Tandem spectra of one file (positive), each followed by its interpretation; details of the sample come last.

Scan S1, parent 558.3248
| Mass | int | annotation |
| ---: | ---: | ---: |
| 171.1492 | 4 | C9H19N2O+ |
| 263.1389 | 47 |  |
| 264.1422 | 7 |  |
| 326.2074 | 5 |  |
| 360.1917 | 100 | C19H26N3O4+ (loss of C10H18N2O2) |
| 361.1948 | 20 |  |
Assignment: Likely CC(C)C(N)C(=O)NC(C(=O)N1CCCC1C(=O)N1CCCC1C(=O)NC(Cc1ccccc1)C(=O)O)C(C)C or a close isomer (C29H43N5O6, [M+H]+). Likely class: Polypeptides. (p = 0.78). Retention time: 5.3 min.
Candidates for C29H43N5O6 [M+H]+, with the chance of each: CC(C)C(N)C(=O)NC(C(=O)N1CCCC1C(=O)N1CCCC1C(=O)NC(Cc1ccccc1)C(=O)O)C(C)C, p=78%; none of these, p=22%

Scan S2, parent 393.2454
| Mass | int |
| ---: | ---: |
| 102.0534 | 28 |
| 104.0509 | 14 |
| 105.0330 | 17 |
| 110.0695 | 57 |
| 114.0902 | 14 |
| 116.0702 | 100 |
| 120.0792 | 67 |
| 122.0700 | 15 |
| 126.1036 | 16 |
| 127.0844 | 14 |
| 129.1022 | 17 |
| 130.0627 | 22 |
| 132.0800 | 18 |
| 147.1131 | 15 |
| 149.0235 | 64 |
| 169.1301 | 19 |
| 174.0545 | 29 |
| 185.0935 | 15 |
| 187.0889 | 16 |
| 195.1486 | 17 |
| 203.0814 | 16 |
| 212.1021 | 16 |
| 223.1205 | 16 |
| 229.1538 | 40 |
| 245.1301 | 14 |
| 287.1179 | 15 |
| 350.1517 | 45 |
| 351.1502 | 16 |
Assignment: Small ions: 116.0702 C5H10NO2+, 102.0534 C4H8NO2+. Retention time: 5.4 min.

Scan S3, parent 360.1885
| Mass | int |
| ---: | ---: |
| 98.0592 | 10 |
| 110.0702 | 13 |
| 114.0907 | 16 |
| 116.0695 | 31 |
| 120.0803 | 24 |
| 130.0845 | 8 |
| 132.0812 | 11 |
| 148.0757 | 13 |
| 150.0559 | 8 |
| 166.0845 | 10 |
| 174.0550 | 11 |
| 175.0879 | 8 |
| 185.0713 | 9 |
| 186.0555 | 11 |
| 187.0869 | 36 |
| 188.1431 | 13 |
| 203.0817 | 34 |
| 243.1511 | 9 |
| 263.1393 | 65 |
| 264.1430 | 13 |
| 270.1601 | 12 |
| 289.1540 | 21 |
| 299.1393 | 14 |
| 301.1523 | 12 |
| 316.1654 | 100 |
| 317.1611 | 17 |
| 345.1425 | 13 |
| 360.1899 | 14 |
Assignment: Likely metal adduct ion. (p = 0.51). Retention time: 5.3 min.

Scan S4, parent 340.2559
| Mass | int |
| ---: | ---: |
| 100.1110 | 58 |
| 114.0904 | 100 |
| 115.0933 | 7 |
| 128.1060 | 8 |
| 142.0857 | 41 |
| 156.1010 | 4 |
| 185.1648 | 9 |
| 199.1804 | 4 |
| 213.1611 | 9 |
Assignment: Small ions: 100.1110 C6H14N+. Formula candidates: C18H34N3O3+, score 0.24. Retention time: 5.3 min.

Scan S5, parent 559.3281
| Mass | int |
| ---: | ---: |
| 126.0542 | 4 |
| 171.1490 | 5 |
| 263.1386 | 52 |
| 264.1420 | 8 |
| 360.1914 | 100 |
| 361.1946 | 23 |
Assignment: Likely CC(C)C(N)C(=O)NC(C(=O)N1CCCC1C(=O)N1CCCC1C(=O)NC(Cc1ccccc1)C(=O)O)C(C)C or a close isomer (C29H43N5O6, [M+H]+). Likely class: Polypeptides. The selected precursor is its M+1 isotope peak. (p = 0.72). Retention time: 5.3 min.

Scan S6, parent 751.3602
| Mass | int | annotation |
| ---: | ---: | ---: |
| 120.0800 | 6 |  |
| 136.0750 | 24 | C8H10NO+ |
| 166.0862 | 27 | C9H12NO2+ |
| 169.1335 | 28 | C9H17N2O+ |
| 181.0973 | 8 | C9H13N2O2+ |
| 197.1283 | 28 | C10H17N2O2+ |
| 209.0920 | 14 | C10H13N2O3+ |
| 229.1543 | 9 | C11H21N2O3+ |
| 233.1287 | 32 |  |
| 234.1317 | 4 |  |
| 261.1232 | 50 |  |
| 262.1270 | 9 |  |
| 263.1385 | 77 |  |
| 264.1423 | 12 |  |
| 326.1713 | 43 |  |
| 326.2052 | 5 |  |
| 327.1743 | 6 |  |
| 342.1806 | 7 |  |
| 360.1913 | 24 |  |
| 361.1952 | 6 |  |
| 374.1708 | 9 |  |
| 392.1810 | 11 |  |
| 461.2394 | 14 |  |
| 489.2339 | 79 |  |
| 490.2365 | 19 |  |
| 491.2408 | 5 |  |
| 588.3022 | 8 |  |
| 751.3632 | 100 | C38H51N6O10+ precursor |
Assignment: Likely CC(C)C(NC(=O)C1CCCN1C(=O)C(N)Cc1ccc(O)cc1)C(=O)NC(CCC(=O)O)C(=O)N1CCCC1C(=O)NC(Cc1ccccc1)C(=O)O or a close isomer (C38H50N6O10, [M+H]+). Likely class: Carboxylic acids and derivatives. (p = 0.78). Retention time: 5.3 min.
Candidates for C38H50N6O10 [M+H]+, with the chance of each: CC(C)C(NC(=O)C1CCCN1C(=O)C(N)Cc1ccc(O)cc1)C(=O)NC(CCC(=O)O)C(=O)N1CCCC1C(=O)NC(Cc1ccccc1)C(=O)O, p=78%; none of these, p=22%

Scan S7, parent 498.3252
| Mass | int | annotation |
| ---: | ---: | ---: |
| 110.0705 | 10 | C5H8N3+ |
| 116.0698 | 100 | C5H10NO2+ |
| 120.0811 | 26 |  |
| 127.0865 | 37 | C6H11N2O+ |
| 129.1024 | 15 | C6H13N2O+ |
| 134.0702 | 16 | C7H8N3+ |
| 143.1169 | 17 | C7H15N2O+ |
| 155.0818 | 82 | C7H11N2O2+ |
| 159.0912 | 14 | C10H11N2+ |
| 170.0820 | 11 |  |
| 171.1117 | 15 | C8H15N2O2+ |
| 173.1293 | 11 | C8H17N2O2+ |
| 183.1488 | 25 | C10H19N2O+ |
| 204.1360 | 24 | C13H18NO+ |
| 211.1433 | 17 | C11H19N2O2+ |
| 215.1389 | 43 | C10H19N2O3+ |
| 229.1542 | 73 | C11H21N2O3+ |
| 240.1706 | 19 |  |
| 244.1297 | 12 |  |
| 245.1279 | 10 | C14H17N2O2+ |
| 261.1599 | 14 |  |
| 268.1659 | 27 |  |
| 270.1799 | 27 | C13H24N3O3+ |
| 289.1548 | 19 |  |
| 321.6690 | 11 |  |
| 326.2075 | 13 |  |
| 390.2034 | 12 |  |
| 449.7399 | 11 |  |
Assignment: Likely formula C24H43N5O6 ([M+H]+, ion C24H44N5O6+). (p = 0.74). Retention time: 5.4 min.

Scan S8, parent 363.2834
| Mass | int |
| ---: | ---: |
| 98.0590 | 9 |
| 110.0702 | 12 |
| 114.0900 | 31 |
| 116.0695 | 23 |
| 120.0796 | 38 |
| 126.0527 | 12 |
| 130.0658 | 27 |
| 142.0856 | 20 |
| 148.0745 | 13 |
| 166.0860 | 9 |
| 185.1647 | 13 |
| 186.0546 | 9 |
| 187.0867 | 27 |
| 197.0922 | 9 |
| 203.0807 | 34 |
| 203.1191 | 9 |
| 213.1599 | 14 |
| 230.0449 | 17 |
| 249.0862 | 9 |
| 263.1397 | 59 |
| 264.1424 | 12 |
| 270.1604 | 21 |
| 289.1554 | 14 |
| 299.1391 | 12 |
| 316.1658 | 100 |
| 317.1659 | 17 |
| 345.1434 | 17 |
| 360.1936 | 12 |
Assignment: Small ions: 116.0695 C5H10NO2+. Retention time: 5.3 min.

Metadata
Sample origin: Photorhabdus or Xenorhabdus
Mass spectrometer: impact
Preparation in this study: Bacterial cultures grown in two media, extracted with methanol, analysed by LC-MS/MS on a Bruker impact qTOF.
Material: bacterial culture extract
Extract: methanol
Method: Bruker impact qTOF LC-MS/MS
Title: PhotoXeno Thai screen
Keywords: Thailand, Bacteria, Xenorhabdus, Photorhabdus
